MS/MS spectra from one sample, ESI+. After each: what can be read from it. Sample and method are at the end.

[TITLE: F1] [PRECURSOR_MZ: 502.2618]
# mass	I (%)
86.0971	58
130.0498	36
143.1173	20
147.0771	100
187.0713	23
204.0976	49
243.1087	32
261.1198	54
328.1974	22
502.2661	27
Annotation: Low-mass fragments fit 130.0498 C5H8NO3+, 86.0971 C5H12N+. Often a marker: 86.0971 (leucine or isoleucine immonium); isomers are possible. RT = 82 s

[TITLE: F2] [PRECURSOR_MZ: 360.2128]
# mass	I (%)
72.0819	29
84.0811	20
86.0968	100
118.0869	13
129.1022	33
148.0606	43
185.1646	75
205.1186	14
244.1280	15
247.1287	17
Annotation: [M+H]+ of C16H29N3O6; a weak lead is Leu-Val-Glu, CC(C)CC(N)C(=O)NC(C(=O)NC(CCC(=O)O)C(=O)O)C(C)C or something close to it. Class: Polypeptides. Estimated probability 0.51. RT = 83 s.
Peak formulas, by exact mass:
- m/z 247.1287 C10H19N2O5+ (loss of C6H11NO)
- m/z 244.1280 C10H18N3O4+ (loss of C6H12O2)
- m/z 205.1186 C8H17N2O4+ (loss of C8H13NO2)
- m/z 185.1646 C10H21N2O+ (loss of C6H9NO5)
- m/z 148.0606 C5H10NO4+
- m/z 118.0869 C5H12NO2+
- m/z 86.0968 C5H12N+
- m/z 84.0811 C5H10N+
- m/z 72.0819 C4H10N+
Chance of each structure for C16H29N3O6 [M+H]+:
- 0.06 Val-Ile-Glu, CCC(C)C(NC(=O)C(N)C(C)C)C(=O)NC(CCC(=O)O)C(=O)O
- 0.04 Leu-Val-Glu, CC(C)CC(N)C(=O)NC(C(=O)NC(CCC(=O)O)C(=O)O)C(C)C
- 0.04 Ile-Val-Glu, CCC(C)C(N)C(=O)NC(C(=O)NC(CCC(=O)O)C(=O)O)C(C)C
- 0.86 something else

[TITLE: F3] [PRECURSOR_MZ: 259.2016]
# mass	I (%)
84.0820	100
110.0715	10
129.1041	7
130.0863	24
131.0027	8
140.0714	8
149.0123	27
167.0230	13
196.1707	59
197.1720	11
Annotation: Ion C13H27N2O3+, likely [M+H]+ of C13H26N2O3; structure open. RT = 83 s

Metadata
Source given for the study: food metagenome
MS platform: maXis
Preparation in this study: Foods extracted in ethanol; C18 reversed-phase UHPLC on a Bruker maXis Impact, positive polarity LC-MS/MS.
Method: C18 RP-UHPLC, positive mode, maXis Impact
Material: food
Extract: ethanol
Dose: 1x dilution
Project: FOOD Project - Plate 1
Keywords: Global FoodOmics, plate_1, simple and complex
